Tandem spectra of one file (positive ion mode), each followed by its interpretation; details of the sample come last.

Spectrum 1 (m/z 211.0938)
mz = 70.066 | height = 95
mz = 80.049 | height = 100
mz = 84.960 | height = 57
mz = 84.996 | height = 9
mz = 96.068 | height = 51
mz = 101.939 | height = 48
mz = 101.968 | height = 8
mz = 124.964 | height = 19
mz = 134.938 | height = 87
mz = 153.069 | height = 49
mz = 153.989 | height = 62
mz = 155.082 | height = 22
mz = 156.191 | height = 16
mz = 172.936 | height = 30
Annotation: By mass alone: 80.049 C5H6N+. RT = 4.2 min

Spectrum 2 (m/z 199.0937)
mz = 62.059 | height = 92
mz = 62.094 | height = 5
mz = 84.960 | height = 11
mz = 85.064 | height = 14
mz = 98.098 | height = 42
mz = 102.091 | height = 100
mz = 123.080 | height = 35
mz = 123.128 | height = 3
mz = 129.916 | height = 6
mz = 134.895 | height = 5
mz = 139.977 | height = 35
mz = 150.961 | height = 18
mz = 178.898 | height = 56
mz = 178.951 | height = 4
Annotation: By mass alone: 62.059 C2H8NO+. RT = 4.2 min

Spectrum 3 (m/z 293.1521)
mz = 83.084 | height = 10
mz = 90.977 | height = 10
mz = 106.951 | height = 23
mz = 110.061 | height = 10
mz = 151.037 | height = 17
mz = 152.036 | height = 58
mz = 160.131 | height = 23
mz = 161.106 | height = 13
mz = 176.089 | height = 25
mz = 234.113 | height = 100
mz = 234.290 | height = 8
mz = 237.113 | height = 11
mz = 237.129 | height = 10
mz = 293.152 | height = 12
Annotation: By mass alone: 161.106 C10H13N2+, 110.061 C6H8NO+. RT = 4.2 min

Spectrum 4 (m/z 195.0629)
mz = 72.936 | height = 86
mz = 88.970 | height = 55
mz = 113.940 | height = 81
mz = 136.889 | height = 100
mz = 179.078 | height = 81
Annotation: Ion formula probably C8H12NaO4+. Much of the strong signal is not assigned to this ion. RT = 4.2 min

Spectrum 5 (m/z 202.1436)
mz = 62.059 | height = 6 | id = C2H8NO+
mz = 62.981 | height = 4
mz = 79.052 | height = 9
mz = 83.083 | height = 10
mz = 84.090 | height = 8
mz = 84.957 | height = 5
mz = 88.039 | height = 100 | id = C3H6NO2+
mz = 88.079 | height = 2
mz = 98.096 | height = 20 | id = C6H12N+
mz = 102.091 | height = 10 | id = C5H12NO+
mz = 116.108 | height = 8 | id = C6H14NO+ (loss of C4H6O2)
mz = 118.064 | height = 4
mz = 131.929 | height = 7
mz = 174.951 | height = 3
Annotation: C10H20NO3+; most likely C10H19NO3 as [M+H]+. No structure assigned. RT = 4.3 min

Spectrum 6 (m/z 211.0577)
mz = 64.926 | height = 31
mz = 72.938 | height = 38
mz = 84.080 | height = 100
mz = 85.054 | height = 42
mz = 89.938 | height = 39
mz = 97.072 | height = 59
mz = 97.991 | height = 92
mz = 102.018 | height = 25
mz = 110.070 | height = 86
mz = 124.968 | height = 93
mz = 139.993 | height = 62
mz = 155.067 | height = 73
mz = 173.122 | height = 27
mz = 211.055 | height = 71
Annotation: By mass alone: 102.018 C3H4NO3+. RT = 4.4 min

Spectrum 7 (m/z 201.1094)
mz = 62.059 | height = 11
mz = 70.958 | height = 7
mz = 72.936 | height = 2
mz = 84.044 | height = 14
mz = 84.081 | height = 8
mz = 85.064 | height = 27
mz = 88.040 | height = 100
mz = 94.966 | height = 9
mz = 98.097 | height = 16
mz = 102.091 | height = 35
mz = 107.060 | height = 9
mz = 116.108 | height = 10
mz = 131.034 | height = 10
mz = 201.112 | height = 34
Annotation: By mass alone: 107.060 C6H7N2+, 98.097 C6H12N+, 84.081 C5H10N+, 62.059 C2H8NO+. Tentative formulas, best first: C6H13N6O2+ 0.30. RT = 4.4 min

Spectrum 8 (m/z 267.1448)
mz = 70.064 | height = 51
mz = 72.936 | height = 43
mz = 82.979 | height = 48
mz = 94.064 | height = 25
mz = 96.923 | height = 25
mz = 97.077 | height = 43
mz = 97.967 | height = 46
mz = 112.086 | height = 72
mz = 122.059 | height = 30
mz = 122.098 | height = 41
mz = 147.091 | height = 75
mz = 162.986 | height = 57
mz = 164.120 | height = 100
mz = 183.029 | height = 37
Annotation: By mass alone: 147.091 C9H11N2+, 112.086 C5H10N3+, 94.064 C6H8N+, 70.064 C4H8N+. Commonly read as 70.064 (proline immonium), though other structures fit. RT = 4.4 min

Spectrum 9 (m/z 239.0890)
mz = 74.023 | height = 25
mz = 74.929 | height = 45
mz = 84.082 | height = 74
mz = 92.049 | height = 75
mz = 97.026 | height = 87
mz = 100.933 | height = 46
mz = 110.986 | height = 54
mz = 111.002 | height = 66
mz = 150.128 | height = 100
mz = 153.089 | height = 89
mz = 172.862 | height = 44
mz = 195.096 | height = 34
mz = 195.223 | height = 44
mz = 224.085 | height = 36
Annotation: Losses from the precursor: C3H2O3 to 153.089. By mass alone: 92.049 C6H6N+, 74.023 C2H4NO2+. RT = 4.4 min

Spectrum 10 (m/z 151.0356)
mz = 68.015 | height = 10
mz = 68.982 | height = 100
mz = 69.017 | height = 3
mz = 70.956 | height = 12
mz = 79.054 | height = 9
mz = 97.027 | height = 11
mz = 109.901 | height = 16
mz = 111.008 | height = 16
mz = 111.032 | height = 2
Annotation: By mass alone: 79.054 C6H7+. RT = 4.5 min

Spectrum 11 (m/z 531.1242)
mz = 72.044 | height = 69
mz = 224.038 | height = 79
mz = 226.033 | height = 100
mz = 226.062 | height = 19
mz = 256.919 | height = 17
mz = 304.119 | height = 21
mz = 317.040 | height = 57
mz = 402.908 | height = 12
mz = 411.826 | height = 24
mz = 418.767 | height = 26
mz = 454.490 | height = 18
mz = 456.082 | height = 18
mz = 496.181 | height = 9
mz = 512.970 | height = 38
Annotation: By mass alone: 72.044 C3H6NO+. Tentative formulas, best first: C16H29N4O12P2+ 0.14; C24H23N2O12+ 0.12. RT = 4.5 min

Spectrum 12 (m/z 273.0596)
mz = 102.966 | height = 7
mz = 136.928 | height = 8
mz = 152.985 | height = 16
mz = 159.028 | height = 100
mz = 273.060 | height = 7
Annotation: Tentative formulas, best first: C11H13O8+ 0.51. If right, neutral C11H12O8, [M+H]+. RT = 4.5 min

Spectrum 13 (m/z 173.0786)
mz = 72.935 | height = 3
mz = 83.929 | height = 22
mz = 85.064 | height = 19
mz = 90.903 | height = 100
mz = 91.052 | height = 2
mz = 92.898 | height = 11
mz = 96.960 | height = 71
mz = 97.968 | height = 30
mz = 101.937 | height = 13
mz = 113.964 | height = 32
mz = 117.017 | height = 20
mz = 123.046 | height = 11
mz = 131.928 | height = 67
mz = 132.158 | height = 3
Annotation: Reads as inorganic or metal-containing ion. RT = 4.5 min

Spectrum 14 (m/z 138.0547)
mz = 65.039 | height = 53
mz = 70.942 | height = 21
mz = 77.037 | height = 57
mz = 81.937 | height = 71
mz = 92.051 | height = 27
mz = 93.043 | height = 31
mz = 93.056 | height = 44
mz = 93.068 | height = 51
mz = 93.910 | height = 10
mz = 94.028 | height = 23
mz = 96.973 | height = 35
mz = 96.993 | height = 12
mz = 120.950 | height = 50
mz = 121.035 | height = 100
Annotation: Ion formula probably C7H8NO2+. Much of the strong signal is not assigned to this ion. RT = 4.6 min

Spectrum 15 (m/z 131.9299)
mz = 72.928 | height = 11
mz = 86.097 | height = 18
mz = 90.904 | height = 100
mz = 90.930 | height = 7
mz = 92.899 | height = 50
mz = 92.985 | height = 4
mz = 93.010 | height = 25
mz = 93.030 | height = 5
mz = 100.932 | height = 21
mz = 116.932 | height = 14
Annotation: Reads as inorganic or metal-containing ion. A better scan would help confirm this. RT = 4.6 min

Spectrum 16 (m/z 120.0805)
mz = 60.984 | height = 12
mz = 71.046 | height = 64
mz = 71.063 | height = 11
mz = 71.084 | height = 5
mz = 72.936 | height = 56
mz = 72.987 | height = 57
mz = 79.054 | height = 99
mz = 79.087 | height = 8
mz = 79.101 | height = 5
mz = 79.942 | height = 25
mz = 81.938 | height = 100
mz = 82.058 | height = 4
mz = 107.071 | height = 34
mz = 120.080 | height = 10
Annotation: By mass alone: 107.071 C4H11O3+, 79.054 C6H7+. RT = 4.7 min

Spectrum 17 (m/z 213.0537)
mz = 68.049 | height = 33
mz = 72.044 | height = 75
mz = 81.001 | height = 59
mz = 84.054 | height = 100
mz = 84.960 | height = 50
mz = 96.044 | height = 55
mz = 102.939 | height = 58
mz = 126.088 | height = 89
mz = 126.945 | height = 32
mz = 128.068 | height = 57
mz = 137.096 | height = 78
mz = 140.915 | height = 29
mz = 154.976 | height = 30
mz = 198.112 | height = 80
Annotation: By mass alone: 72.044 C3H6NO+, 68.049 C4H6N+. RT = 4.7 min

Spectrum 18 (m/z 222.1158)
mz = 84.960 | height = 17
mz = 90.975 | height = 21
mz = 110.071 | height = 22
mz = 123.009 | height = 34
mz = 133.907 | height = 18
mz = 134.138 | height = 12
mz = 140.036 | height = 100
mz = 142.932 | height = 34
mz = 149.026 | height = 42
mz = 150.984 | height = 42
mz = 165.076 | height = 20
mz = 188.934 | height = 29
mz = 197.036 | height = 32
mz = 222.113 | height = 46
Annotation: Ion formula probably C9H20NO3S+. Much of the strong signal is not assigned to this ion. RT = 4.7 min

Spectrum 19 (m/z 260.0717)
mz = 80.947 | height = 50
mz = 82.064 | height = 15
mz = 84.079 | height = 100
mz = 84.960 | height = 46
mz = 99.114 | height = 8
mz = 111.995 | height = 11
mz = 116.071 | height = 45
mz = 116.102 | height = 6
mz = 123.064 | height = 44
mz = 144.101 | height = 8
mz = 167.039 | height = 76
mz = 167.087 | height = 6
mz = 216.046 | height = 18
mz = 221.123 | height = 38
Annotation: Ion formula probably C9H19KNO3S+. Another ion of the same compound would help confirm this. RT = 4.7 min

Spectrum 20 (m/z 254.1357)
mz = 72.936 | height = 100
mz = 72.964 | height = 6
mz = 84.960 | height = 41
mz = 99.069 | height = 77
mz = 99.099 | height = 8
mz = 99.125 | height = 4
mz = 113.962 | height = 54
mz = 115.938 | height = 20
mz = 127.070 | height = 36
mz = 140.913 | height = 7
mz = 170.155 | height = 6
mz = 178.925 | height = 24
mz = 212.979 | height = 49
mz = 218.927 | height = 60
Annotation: Ion formula C11H21NNaO4+; adduct and structure open. Another ion of the same compound would help confirm this. Much of the strong signal is not assigned to this ion. RT = 4.7 min

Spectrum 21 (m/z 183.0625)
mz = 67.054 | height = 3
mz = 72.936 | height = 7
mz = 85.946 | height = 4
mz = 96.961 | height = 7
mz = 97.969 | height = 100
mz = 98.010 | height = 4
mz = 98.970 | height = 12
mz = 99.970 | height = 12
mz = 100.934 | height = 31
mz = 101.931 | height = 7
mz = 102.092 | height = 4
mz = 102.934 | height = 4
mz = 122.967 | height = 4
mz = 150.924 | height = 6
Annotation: Reads as inorganic or metal-containing ion. RT = 4.8 min

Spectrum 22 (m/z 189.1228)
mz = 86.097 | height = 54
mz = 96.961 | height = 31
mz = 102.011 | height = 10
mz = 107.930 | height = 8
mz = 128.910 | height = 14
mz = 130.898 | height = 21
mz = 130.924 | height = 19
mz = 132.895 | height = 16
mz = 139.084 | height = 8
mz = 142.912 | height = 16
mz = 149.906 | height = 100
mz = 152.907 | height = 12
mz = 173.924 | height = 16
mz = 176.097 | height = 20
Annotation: Ion formula probably C8H17N2O3+. Much of the strong signal is not assigned to this ion. RT = 4.8 min

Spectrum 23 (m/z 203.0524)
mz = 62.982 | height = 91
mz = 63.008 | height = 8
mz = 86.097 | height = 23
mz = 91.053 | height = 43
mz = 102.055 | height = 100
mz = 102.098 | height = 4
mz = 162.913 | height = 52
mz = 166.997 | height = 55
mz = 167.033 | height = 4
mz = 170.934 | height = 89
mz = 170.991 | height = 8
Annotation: No annotation. RT = 4.8 min

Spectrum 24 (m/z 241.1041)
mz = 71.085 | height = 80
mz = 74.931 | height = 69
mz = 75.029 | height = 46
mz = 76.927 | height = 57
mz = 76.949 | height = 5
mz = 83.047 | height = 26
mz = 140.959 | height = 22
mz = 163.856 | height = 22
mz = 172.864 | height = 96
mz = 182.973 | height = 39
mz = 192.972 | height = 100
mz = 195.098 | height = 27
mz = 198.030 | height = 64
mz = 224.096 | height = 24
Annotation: Losses from the precursor: CH2O2 to 195.098. By mass alone: 71.085 C5H11+. RT = 4.8 min

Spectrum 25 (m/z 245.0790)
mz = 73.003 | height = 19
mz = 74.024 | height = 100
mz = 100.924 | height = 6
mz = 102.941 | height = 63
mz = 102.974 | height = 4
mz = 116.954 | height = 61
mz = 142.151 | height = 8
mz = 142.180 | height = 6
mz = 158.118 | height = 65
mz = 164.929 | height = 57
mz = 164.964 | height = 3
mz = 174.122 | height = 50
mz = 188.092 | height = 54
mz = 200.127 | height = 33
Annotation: By mass alone: 74.024 C2H4NO2+. RT = 4.8 min

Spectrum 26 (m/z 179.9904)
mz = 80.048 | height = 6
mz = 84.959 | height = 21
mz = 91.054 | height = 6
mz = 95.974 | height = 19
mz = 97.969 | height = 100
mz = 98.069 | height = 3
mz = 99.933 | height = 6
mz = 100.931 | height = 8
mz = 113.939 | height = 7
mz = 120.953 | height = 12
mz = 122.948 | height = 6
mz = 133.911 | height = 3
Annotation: Reads as inorganic or metal-containing ion. RT = 4.9 min

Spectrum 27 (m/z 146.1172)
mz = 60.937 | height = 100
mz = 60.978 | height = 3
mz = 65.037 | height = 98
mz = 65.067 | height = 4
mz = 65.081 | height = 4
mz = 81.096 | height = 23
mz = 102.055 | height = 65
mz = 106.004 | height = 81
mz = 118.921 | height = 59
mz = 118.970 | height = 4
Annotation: Ion formula C7H16NO2+; adduct and structure open. Much of the strong signal is not assigned to this ion. RT = 4.9 min

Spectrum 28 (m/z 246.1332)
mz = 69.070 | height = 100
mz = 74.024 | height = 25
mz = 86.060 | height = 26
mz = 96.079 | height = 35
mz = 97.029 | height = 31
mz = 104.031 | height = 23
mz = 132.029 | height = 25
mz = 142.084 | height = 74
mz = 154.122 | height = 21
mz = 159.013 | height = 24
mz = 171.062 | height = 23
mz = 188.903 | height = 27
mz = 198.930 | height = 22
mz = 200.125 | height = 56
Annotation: C11H20NO5+; most likely C11H19NO5 as [M+H]+. No structure assigned. RT = 4.9 min

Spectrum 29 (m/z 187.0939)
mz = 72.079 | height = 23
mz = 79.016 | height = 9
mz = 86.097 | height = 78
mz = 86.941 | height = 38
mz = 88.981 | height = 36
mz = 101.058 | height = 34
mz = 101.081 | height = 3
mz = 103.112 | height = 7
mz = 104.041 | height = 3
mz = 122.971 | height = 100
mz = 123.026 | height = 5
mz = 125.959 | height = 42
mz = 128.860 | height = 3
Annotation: By mass alone: 103.112 C6H15O+. RT = 5.0 min

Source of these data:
Sample origin: Homo sapiens
Instrument: 6540 Q-TOF LC/MS
Preparation in this study: Intracellular metabolites extracted with cold acetonitrile/water and methanol:ACN:water; HSS T3 C18 reversed-phase UPLC, Agilent 6540 Q-TOF, positive mode, data-dependent MS/MS.
Sample metadata: treatment: IL-12/IL-18 plus anti-CD3/CD28; time: 16 h; material: MAIT cells (CD161+ TCR Va7.2+), intracellular extract
Title: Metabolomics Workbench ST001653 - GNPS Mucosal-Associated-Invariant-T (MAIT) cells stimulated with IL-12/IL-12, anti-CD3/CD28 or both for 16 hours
